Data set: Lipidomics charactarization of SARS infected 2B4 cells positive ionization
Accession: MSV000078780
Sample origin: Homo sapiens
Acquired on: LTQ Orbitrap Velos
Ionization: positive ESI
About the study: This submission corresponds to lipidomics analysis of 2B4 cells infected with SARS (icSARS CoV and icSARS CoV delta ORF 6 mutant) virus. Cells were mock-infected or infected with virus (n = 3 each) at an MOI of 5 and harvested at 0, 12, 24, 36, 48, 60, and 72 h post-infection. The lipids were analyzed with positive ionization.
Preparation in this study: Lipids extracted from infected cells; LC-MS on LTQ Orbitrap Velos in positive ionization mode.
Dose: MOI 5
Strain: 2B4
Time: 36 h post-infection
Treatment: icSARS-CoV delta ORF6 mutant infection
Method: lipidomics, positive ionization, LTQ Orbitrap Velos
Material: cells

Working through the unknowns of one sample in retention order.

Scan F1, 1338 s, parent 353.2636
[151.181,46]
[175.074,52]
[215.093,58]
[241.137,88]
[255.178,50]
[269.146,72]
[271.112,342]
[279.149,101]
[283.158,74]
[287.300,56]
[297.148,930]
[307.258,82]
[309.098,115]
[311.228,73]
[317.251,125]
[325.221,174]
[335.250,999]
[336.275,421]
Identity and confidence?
Best ion formula, uncertain: C19H38NaO4+. This ion alone may not settle the call.

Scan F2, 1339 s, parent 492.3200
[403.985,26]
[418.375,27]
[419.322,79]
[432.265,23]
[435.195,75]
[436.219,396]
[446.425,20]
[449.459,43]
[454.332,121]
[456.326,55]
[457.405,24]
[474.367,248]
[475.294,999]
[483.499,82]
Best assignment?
Best ion formula, uncertain: C28H47NO4P+. This ion alone may not settle the call. (p = 0.61).
Peak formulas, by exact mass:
- 475.294: C28H44O4P+ (loss of NH3)

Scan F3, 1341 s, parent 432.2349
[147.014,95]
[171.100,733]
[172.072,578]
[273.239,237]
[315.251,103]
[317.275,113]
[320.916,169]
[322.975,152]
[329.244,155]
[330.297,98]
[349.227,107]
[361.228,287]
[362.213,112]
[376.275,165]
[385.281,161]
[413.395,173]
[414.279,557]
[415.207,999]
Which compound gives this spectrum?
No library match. Formula candidates: C19H34N3O8+, score 0.11. Neutral losses: NH3 to 415.207.

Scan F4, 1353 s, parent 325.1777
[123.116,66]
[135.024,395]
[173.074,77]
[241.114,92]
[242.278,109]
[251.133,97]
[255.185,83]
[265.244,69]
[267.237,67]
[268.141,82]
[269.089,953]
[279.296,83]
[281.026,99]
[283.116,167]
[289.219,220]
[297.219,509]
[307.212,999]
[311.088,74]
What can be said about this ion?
Best ion formula, uncertain: C21H25O3+. This scan alone may not settle the call. Some main peaks are unassigned, so the spectrum may be mixed.

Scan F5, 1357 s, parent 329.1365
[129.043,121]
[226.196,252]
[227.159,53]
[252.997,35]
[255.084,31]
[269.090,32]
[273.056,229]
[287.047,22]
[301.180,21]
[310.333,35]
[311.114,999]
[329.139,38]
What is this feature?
Best ion formula, uncertain: C19H21O5+. This scan alone may not settle the call. Some main peaks are unassigned, so the spectrum may be mixed.

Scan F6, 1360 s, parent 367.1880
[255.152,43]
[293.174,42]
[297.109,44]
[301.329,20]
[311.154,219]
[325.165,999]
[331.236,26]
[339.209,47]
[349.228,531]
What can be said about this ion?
Best ion formula, uncertain: C23H27O4+. This scan alone may not settle the call. Some main peaks are unassigned, so the spectrum may be mixed.

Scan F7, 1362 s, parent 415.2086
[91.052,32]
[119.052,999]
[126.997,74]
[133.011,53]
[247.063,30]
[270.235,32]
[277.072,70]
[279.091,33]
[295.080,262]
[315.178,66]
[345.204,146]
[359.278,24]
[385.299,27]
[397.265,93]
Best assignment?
Best ion formula, uncertain: C24H31O6+. This scan alone may not settle the call. Some main peaks are unassigned, so the spectrum may be mixed.

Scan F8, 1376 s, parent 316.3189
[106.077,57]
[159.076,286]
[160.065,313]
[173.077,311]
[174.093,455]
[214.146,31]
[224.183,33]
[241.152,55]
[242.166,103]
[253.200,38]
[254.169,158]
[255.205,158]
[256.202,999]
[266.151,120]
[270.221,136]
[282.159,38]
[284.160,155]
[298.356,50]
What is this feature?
Best ion formula, uncertain: C19H42NO2+. This scan alone may not settle the call. Some main peaks are unassigned, so the spectrum may be mixed.

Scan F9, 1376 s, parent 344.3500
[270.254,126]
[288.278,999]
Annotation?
Ion formula C21H46NO2+; adduct and structure open. This scan alone may not settle the call. Some main peaks are unassigned, so the spectrum may be mixed.

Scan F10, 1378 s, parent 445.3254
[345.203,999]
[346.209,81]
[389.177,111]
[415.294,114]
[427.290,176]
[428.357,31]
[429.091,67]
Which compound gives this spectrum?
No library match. Formula candidates: C23H45N2O6+, score 0.10.

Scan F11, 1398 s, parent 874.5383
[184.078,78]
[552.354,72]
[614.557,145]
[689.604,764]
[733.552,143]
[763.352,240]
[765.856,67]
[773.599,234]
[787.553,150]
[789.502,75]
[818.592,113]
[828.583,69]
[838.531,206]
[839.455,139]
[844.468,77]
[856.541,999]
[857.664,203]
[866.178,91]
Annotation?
Best ion formula, uncertain: C45H81NO13P+. This ion alone may not settle the call.

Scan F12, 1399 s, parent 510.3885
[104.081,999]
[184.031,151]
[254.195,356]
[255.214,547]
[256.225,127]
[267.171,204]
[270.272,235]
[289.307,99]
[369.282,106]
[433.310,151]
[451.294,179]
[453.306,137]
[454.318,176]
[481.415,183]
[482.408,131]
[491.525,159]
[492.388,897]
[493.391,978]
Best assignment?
Ion formula C26H57NO6P+; adduct and structure open. This scan alone may not settle the call.

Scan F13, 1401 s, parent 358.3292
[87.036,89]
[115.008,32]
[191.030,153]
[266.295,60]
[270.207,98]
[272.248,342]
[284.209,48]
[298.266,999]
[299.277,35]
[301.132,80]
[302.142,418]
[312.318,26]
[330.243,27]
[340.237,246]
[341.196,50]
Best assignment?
Ion formula C21H44NO3+; adduct and structure open. This scan alone may not settle the call.

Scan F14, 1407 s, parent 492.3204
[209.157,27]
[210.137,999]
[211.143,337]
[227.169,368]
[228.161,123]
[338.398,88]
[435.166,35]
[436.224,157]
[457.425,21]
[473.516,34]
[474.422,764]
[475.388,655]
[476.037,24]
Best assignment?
Best ion formula, uncertain: C28H47NO4P+. This ion alone may not settle the call. Some main peaks are unassigned, so the spectrum may be mixed.

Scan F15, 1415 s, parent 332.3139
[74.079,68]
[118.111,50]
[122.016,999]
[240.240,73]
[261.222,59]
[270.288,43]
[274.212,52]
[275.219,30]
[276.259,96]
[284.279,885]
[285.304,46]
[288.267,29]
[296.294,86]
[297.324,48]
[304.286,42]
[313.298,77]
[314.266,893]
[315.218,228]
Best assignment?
Best ion formula, uncertain: C19H42NO3+. This scan alone may not settle the call.

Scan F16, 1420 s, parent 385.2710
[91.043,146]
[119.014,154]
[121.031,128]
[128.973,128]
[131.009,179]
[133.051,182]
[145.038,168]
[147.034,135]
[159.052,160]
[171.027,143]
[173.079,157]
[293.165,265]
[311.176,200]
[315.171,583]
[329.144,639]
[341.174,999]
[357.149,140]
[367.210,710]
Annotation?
Best ion formula, uncertain: C25H37O3+. This scan alone may not settle the call. Some main peaks are unassigned, so the spectrum may be mixed.

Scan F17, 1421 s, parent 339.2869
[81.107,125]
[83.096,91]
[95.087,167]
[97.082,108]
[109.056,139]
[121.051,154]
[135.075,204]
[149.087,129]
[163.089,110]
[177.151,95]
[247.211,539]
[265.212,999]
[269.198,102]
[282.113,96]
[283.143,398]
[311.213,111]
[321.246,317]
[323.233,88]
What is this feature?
Best ion formula, uncertain: C21H39O3+. This scan alone may not settle the call. Some main peaks are unassigned, so the spectrum may be mixed.

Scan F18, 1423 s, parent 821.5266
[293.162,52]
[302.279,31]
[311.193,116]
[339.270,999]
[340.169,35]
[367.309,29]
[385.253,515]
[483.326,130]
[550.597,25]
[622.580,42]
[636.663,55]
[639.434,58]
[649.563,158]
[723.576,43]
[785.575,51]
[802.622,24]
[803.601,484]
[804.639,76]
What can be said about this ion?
Best ion formula, uncertain: C46H78O10P+. This scan alone may not settle the call.

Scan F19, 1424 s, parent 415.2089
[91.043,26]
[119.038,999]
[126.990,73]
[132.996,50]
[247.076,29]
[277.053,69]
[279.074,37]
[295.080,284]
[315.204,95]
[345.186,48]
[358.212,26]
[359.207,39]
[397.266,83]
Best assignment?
Best ion formula, uncertain: C24H31O6+. This scan alone may not settle the call. Some main peaks are unassigned, so the spectrum may be mixed.

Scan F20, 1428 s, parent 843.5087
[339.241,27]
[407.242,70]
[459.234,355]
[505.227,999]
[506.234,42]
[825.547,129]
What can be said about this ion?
Best ion formula, uncertain: C46H77NaO10P+.

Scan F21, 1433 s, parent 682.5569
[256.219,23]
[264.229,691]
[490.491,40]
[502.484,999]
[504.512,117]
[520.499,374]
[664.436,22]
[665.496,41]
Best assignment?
Probably HexCer 34:1;O2, C40H77NO8, as [M+H-H2O]+. This scan alone may not settle the call. (p = 0.76).
Peak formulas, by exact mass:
- 264.229: C17H30NO+
- 490.491: C33H64NO+
- 502.484: C30H64NO4+
- 504.512: C34H66NO+

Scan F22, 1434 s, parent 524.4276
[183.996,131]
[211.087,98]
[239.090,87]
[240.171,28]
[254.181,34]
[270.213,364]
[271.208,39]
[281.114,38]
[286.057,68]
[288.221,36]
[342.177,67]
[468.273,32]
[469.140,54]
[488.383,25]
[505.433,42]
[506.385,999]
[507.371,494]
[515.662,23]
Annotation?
Ion formula C31H58NO5+; adduct and structure open. This scan alone may not settle the call.

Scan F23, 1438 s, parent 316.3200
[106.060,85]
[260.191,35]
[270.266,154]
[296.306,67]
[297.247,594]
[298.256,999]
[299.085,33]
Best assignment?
Best ion formula, uncertain: C19H42NO2+. This scan alone may not settle the call.

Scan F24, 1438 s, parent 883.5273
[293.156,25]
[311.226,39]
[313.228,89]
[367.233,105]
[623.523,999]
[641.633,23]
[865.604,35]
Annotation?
Probably PI 38:6, C47H79O13P, as [M+H]+. This scan alone may not settle the call. (p = 0.88)

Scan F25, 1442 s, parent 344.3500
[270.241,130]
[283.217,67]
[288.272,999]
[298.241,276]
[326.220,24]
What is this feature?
Best ion formula, uncertain: C21H46NO2+. This scan alone may not settle the call. Some main peaks are unassigned, so the spectrum may be mixed.
